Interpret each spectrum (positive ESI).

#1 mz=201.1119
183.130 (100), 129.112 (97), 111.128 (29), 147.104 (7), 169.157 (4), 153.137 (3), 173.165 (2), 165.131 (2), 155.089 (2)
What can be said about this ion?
Best ion formula, uncertain: C10H17O4+. This scan alone may not settle the call. Some main peaks are unassigned, so the spectrum may be mixed. Elutes at 315 s.

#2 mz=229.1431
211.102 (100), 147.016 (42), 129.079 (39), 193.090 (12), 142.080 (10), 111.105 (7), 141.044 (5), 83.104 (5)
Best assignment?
The ion is C12H21O4+. This scan alone may not settle the call. Some main peaks are unassigned, so the spectrum may be mixed. Elutes at 316 s.

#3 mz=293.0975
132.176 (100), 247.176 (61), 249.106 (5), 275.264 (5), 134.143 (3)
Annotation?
Best ion formula, uncertain: C10H17N2O8+. This ion alone may not settle the call. Some main peaks are unassigned, so the spectrum may be mixed. Elutes at 315 s.

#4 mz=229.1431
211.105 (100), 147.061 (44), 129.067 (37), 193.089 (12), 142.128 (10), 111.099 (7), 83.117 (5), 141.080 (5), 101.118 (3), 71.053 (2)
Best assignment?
The ion is C12H21O4+. This scan alone may not settle the call. Some main peaks are unassigned, so the spectrum may be mixed. Elutes at 315 s.

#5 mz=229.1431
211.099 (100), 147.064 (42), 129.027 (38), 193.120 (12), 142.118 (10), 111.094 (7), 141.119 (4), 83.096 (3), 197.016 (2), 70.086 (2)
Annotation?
The ion is C12H21O4+. This scan alone may not settle the call. Some main peaks are unassigned, so the spectrum may be mixed. Elutes at 317 s.

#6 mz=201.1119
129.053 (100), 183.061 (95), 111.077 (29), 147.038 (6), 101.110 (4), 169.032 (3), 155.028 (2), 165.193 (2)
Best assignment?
Best ion formula, uncertain: C10H17O4+. This scan alone may not settle the call. Some main peaks are unassigned, so the spectrum may be mixed. Elutes at 317 s.

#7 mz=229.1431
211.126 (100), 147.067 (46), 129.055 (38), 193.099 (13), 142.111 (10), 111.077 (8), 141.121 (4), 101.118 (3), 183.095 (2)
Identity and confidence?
Best ion formula, uncertain: C12H21O4+. This scan alone may not settle the call. Some main peaks are unassigned, so the spectrum may be mixed. Elutes at 318 s.

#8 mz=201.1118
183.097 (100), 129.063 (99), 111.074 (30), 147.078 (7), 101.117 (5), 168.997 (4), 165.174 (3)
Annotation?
Best ion formula, uncertain: C10H17O4+. This scan alone may not settle the call. Some main peaks are unassigned, so the spectrum may be mixed. Elutes at 316 s.

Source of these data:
Mass spectrometer: LTQ Orbitrap Velos (Thermo Scientific)
Run type: pooled QC
Project: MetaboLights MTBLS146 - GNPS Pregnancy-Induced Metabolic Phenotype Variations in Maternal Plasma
